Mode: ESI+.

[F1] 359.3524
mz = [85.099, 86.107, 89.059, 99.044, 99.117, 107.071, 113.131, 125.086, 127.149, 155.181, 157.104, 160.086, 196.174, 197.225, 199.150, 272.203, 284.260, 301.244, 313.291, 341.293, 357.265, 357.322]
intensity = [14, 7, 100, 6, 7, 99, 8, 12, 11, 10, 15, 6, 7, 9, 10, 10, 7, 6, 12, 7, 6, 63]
Likely formula C22H46O3 ([M+H]+, ion C22H47O3+). This scan alone may not settle the call. Confidence 0.91. RT 453 s.
Peak formulas, by exact mass: 107.071: C4H11O3+; 99.117: C7H15+
Candidates for C22H46O3 [M+H]+, with the chance of each: 2-(2-octadecoxyethoxy)ethanol, CCCCCCCCCCCCCCCCCCOCCOCCO: 44%; 2-[2-(16-methylheptadecoxy)ethoxy]ethanol, CC(C)CCCCCCCCCCCCCCCOCCOCCO: 5%; something else: 51%

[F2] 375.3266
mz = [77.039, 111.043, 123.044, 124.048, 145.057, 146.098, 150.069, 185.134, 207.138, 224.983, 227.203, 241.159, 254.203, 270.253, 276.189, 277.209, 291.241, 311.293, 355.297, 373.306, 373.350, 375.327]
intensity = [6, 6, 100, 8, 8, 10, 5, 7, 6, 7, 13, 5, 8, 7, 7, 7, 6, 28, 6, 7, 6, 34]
Tentative composition C25H43O2+. Confidence 0.53. RT 453 s.
Peak formulas, by exact mass: 375.327: precursor; 311.293: C20H39O2+; 207.138: C13H19O2+; 123.044: C7H7O2+; 111.043: C6H7O2+; 77.039: C6H5+

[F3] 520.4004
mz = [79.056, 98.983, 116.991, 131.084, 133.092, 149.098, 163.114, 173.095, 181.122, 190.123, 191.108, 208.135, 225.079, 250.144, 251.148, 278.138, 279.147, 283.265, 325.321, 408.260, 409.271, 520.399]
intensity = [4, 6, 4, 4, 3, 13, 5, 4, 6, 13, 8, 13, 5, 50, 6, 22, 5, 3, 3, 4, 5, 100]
Tentative composition C31H54NO5+. Confidence 0.80. RT 453 s.
Peak formulas, by exact mass: 520.399: precursor; 279.147: C15H21NO4+•; 278.138: C15H20NO4+; 250.144: C14H20NO3+; 190.123: C12H16NO+; 181.122: C11H17O2+

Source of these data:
Organism or sample type: Homo sapiens
Acquired on: maXis
Material: feces (swab extract)
Extract: 90% ethanol-water
Project: AMG Veg 500 09222016
